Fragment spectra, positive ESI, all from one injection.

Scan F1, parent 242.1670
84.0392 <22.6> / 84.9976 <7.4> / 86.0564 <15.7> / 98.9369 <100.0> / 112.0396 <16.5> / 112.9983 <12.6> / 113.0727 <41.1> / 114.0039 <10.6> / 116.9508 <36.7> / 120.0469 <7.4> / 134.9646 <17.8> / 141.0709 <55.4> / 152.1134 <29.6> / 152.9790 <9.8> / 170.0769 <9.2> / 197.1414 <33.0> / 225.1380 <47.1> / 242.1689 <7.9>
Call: Unassigned. RT = 0.7 min

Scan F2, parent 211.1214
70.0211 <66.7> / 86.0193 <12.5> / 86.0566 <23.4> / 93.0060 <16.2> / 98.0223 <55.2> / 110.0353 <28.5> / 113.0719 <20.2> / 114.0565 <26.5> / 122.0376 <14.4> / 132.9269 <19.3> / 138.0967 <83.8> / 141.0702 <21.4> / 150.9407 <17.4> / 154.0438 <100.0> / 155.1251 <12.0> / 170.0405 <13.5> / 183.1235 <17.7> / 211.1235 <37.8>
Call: Low-mass fragments fit 141.0702 C11H9+. RT = 0.7 min

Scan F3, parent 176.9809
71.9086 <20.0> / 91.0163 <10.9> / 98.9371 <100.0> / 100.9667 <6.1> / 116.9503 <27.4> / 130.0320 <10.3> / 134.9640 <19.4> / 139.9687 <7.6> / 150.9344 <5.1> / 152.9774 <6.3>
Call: Likely inorganic or metal-containing ion. Estimated probability 0.80. RT = 1.1 min

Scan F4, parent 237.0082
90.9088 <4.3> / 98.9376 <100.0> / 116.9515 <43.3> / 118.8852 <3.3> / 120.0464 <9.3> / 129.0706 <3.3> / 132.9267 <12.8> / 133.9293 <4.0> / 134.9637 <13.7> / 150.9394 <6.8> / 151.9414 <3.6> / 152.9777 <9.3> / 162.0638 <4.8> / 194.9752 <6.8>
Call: Likely inorganic or metal-containing ion. Estimated probability 0.80. RT = 1.3 min

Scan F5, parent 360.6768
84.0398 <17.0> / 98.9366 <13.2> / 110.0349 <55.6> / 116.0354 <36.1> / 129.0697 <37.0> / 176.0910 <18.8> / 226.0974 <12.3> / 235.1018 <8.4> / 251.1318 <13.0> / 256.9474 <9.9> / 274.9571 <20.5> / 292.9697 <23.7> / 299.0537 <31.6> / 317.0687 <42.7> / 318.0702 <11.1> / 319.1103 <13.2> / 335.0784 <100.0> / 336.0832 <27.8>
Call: Low-mass fragments fit 129.0697 C10H9+, 110.0349 C4H4N3O+. RT = 1.6 min

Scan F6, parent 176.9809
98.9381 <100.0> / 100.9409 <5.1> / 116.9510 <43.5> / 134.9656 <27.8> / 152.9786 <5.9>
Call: Likely inorganic or metal-containing ion. Estimated probability 0.80. RT = 1.7 min

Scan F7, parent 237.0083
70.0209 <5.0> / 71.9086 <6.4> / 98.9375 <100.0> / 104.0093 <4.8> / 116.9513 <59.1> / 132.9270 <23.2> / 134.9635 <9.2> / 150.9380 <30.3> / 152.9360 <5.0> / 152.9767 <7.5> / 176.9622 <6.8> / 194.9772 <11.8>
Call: Likely inorganic or metal-containing ion. Estimated probability 0.80. RT = 2.1 min

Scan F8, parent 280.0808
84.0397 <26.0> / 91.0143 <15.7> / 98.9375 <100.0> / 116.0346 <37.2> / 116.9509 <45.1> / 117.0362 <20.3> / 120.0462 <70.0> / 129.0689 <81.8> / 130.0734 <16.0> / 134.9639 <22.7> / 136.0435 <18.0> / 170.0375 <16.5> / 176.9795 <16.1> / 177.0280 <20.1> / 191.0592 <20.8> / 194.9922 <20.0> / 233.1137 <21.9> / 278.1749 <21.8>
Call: Low-mass fragments fit 116.0346 C4H6NO3+. RT = 2.5 min

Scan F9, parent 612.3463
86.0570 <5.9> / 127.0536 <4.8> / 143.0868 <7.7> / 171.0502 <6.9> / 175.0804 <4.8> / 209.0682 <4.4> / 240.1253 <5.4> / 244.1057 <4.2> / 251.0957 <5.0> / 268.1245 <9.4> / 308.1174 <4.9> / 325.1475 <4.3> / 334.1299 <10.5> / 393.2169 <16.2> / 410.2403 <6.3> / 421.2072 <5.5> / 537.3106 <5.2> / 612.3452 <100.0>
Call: Mass differences fit C2H5NO2 to 537.3106. Low-mass fragments fit 127.0536 C10H7+. RT = 2.5 min

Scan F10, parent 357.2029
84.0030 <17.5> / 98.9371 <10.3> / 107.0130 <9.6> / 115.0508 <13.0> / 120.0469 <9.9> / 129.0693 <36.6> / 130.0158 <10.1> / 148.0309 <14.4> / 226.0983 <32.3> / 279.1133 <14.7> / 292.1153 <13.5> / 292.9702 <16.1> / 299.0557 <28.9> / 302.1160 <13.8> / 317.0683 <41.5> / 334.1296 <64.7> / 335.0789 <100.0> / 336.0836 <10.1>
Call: Low-mass fragments fit 129.0693 C10H9+. RT = 2.5 min

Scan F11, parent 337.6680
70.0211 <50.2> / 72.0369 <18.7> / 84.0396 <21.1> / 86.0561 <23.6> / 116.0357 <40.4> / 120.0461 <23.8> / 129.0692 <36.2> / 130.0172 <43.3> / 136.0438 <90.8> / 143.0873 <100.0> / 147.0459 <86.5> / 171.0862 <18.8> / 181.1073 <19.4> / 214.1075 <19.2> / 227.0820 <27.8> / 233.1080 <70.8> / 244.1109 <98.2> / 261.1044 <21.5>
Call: Low-mass fragments fit 129.0692 C10H9+. RT = 2.5 min

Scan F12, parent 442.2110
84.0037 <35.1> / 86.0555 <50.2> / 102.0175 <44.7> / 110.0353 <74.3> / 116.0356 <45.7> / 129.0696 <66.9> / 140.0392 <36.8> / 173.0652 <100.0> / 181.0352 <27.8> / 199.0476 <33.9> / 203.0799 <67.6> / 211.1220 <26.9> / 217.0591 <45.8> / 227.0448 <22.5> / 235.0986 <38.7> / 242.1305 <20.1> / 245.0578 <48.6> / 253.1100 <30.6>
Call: Low-mass fragments fit 129.0696 C10H9+. RT = 2.6 min

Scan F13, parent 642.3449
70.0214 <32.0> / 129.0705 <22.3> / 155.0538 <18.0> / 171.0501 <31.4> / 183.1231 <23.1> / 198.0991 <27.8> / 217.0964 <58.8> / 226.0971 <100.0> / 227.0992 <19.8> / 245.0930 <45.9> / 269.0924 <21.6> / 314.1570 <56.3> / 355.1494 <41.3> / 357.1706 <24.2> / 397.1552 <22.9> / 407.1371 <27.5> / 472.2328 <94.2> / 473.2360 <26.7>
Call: Low-mass fragments fit 129.0705 C10H9+. RT = 2.7 min

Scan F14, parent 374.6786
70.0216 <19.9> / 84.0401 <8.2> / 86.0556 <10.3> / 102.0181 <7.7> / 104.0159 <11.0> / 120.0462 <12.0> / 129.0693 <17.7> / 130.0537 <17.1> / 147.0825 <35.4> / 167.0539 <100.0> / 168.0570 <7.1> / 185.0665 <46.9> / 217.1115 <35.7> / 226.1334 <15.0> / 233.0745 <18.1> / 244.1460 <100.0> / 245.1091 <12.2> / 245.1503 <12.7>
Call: Low-mass fragments fit 129.0693 C10H9+, 102.0181 C3H4NO3+. RT = 2.7 min

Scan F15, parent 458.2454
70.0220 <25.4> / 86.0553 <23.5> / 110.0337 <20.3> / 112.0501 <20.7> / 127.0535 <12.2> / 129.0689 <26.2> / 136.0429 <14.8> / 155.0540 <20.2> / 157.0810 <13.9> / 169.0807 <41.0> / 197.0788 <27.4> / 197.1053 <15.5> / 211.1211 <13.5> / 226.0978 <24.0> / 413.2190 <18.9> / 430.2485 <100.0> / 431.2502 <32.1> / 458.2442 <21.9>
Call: Mass differences fit CO to 430.2485. Low-mass fragments fit 127.0535 C10H7+, 112.0501 C4H6N3O+. RT = 3.0 min

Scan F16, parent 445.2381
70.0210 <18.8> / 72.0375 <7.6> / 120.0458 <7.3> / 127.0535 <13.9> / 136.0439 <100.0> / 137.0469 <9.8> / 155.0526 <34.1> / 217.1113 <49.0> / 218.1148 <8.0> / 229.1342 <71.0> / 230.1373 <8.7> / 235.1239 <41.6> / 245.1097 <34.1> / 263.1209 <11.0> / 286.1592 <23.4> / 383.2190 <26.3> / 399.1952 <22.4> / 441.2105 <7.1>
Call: Probably not a sample metabolite as such: magnesium adduct ion, MgC17H38N2O8Na+. Estimated probability 0.53. RT = 3.4 min

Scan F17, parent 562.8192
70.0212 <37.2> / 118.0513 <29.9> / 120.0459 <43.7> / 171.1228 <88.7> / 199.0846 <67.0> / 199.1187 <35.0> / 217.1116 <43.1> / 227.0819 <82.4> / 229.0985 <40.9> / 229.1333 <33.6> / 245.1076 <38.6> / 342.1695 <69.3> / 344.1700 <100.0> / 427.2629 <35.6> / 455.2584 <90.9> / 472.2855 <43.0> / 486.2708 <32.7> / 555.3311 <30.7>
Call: Unassigned. RT = 3.4 min

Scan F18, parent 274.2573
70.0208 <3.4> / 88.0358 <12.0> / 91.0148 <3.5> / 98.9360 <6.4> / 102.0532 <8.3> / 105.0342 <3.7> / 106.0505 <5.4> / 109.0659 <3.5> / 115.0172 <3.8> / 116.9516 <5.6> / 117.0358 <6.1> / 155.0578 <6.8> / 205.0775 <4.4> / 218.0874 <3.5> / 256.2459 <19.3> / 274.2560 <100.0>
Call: Mass differences fit H2O to 256.2459. RT = 4.3 min

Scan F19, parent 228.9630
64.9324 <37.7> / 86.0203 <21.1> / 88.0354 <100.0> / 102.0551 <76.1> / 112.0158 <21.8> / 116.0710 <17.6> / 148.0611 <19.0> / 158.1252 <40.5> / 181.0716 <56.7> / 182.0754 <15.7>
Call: Unassigned. RT = 5.3 min

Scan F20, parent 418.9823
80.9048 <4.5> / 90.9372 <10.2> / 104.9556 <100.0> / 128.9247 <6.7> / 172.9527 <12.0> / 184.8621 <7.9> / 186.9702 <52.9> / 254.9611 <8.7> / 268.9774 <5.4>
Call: Likely inorganic or metal-containing ion. Estimated probability 0.80. RT = 6.1 min

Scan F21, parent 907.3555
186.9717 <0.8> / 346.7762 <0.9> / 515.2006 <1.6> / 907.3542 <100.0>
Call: Ion formula probably C42H60NaO20+. This scan alone may not settle the call. RT = 6.6 min

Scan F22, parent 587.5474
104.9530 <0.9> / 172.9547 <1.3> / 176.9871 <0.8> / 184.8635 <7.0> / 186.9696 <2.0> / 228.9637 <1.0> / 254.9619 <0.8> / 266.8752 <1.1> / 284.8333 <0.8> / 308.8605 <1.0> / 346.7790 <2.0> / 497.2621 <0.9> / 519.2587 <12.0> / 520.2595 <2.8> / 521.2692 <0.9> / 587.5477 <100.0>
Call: Likely inorganic or metal-containing ion. This scan alone may not settle the call. Estimated probability 0.78. RT = 7.0 min

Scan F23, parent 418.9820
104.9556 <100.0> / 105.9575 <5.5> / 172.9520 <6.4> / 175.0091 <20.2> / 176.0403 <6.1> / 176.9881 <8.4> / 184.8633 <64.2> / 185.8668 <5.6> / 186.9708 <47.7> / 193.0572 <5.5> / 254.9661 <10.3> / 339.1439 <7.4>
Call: Likely inorganic or metal-containing ion. Estimated probability 0.80. RT = 7.4 min

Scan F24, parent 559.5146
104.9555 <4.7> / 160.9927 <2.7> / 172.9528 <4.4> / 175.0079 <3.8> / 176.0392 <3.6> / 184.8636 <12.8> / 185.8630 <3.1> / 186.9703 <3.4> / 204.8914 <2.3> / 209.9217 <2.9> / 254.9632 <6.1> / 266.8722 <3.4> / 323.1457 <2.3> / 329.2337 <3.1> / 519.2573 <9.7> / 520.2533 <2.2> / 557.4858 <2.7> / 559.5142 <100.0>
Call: Likely inorganic or metal-containing ion. Estimated probability 0.80. RT = 7.6 min

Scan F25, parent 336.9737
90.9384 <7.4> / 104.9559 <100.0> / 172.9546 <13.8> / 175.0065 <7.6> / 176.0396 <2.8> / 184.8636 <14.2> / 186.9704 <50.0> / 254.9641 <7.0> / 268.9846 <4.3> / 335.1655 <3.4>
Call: Likely inorganic or metal-containing ion. Estimated probability 0.80. RT = 7.8 min

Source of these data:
Organism: Paenibacillus
Mass spectrometer: impact HD
Study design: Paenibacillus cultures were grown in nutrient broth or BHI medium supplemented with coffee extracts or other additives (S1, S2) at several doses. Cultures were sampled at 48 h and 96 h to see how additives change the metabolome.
Time: 96 h
Medium: BHI
Material: bacterial culture extract
Dataset: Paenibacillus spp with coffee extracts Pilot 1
